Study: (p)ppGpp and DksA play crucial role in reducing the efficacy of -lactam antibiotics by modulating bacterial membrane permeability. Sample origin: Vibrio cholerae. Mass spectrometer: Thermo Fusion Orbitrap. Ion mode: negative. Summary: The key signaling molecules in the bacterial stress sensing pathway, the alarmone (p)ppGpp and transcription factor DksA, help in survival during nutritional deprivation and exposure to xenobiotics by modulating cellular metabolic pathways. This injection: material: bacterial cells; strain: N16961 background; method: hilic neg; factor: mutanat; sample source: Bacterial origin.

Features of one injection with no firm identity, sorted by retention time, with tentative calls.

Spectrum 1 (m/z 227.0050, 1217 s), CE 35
52.0092 <7> 53.9634 <5> 59.0135 <100>[C2H3O2-] 62.0556 <7> 102.0891 <7> 128.1426 <7> 148.9729 <11>[C4H5O2S2- (loss of C2H6O3)] 166.9829 <23>[C4H7O3S2- (loss of C2H4O2)] 212.1569 <6>
Tentative composition C6H11O5S2-. This scan alone may not settle the call. The spectrum may be mixed.

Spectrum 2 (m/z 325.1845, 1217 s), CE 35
59.0133 <20>[C2H3O2-] 62.9149 <8> 103.0572 <6> 134.0466 <15> 183.0118 <41>[C8H7O3S-] 184.0196 <8>[C8H8O3S-•] 231.8132 <8> 292.9545 <8> 325.1837 <100>[precursor]
C18H29O3S-; most likely C18H30O3S as [M-H]-. No structure assigned. This scan alone may not settle the call.
Possible structures for C18H30O3S [M-H]- (probability): Dodecylbenzenesulfonic acid, CCCCCCCCCCCCc1ccc(S(=O)(=O)O)cc1 (0.26) | 4-dodecan-3-ylbenzenesulfonic acid, CCCCCCCCCC(CC)c1ccc(S(=O)(=O)O)cc1 (0.07) | something else (0.67)

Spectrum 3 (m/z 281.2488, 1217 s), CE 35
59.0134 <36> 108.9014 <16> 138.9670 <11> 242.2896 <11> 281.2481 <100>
Tentative composition C18H33O2-.

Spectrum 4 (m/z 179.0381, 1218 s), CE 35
56.9057 <3> 57.0445 <3> 58.9451 <3> 59.0135 <100>[C2H3O2-] 65.9251 <3> 74.0181 <3> 107.9388 <3>
C6H11O4S-; most likely C6H12O4S as [M-H]-. No structure assigned. This scan alone may not settle the call.

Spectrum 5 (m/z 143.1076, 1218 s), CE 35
53.0755 <4> 59.0135 <100>[C2H3O2- (loss of C6H12)] 80.9164 <8> 130.9055 <4> 143.1074 <69>[precursor]
C8H15O2-; most likely C8H16O2 as [M-H]-. No structure assigned.
Possible structures for C8H16O2 [M-H]- (probability): Hexyl acetate, CCCCCCOC(C)=O (0.15) | octanoate, CCCCCCCC(=O)O (0.10) | something else (0.75)

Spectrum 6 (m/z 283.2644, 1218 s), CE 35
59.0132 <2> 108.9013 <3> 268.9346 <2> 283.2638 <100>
Tentative composition C18H35O2-.

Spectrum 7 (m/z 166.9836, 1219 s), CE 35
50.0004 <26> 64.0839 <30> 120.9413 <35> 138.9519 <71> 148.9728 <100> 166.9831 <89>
Reads as inorganic or metal-containing ion.

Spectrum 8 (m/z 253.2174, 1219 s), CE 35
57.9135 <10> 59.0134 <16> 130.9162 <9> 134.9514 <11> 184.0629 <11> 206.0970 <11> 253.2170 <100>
Tentative composition C16H29O2-.

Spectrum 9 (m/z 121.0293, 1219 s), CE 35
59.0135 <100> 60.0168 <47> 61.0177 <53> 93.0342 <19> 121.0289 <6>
C7H5O2-; most likely C7H6O2 as [M-H]-. No structure assigned.

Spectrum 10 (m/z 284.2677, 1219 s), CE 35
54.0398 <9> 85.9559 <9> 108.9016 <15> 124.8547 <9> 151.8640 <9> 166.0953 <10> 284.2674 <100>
The ion is C18H35O2-. The selected precursor is its M+1 isotope peak.

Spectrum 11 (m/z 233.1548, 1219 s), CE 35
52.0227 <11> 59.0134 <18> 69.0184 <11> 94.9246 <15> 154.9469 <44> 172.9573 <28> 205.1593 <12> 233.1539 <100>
Tentative composition C15H21O2-. This scan alone may not settle the call.

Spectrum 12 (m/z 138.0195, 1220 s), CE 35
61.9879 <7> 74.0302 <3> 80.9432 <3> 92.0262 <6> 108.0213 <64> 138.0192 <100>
The ion is C6H4NO3-.

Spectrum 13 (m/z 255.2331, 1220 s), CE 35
52.0034 <2> 59.0135 <63>[C2H3O2-] 94.0662 <2> 143.0277 <2> 156.9905 <4> 255.2326 <100>[precursor]
C16H31O2-; most likely C16H32O2 as [M-H]-. No structure assigned.
Possible structures for C16H32O2 [M-H]- (probability): tetradecan-2-yl acetate, CCCCCCCCCCCCC(C)OC(C)=O (0.06) | Tetradecyl acetate, CCCCCCCCCCCCCCOC(C)=O (0.05) | tetradecan-6-yl acetate, CCCCCCCCC(CCCCC)OC(C)=O (0.04) | tetradecan-7-yl acetate, CCCCCCCC(CCCCCC)OC(C)=O (0.04) | something else (0.81)

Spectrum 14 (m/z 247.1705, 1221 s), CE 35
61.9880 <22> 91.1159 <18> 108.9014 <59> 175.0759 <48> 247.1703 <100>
Tentative composition C16H23O2-. The spectrum may be mixed.

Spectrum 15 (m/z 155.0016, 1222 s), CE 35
59.0135 <100>[C2H3O2- (loss of CH4O3S)] 76.9695 <2>
Tentative composition C3H7O5S-. This spectrum alone may not be enough to confirm it.
Possible structures for C3H8O5S [M-H]- (probability): LLQ, O=S(=O)(O)CC(O)CO (0.45) | 2,2-dihydroxypropane-1-sulfonic acid, CC(O)(O)CS(=O)(=O)O (0.03) | something else (0.52)

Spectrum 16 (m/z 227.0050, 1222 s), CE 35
59.0135 <100>[C2H3O2-] 78.9088 <7> 89.1268 <7> 145.9445 <6> 148.9728 <8>[C4H5O2S2- (loss of C2H6O3)] 154.0569 <7> 166.9831 <23>[C4H7O3S2- (loss of C2H4O2)] 205.1272 <6>
Tentative composition C6H11O5S2-. This scan alone may not settle the call. The spectrum may be mixed.
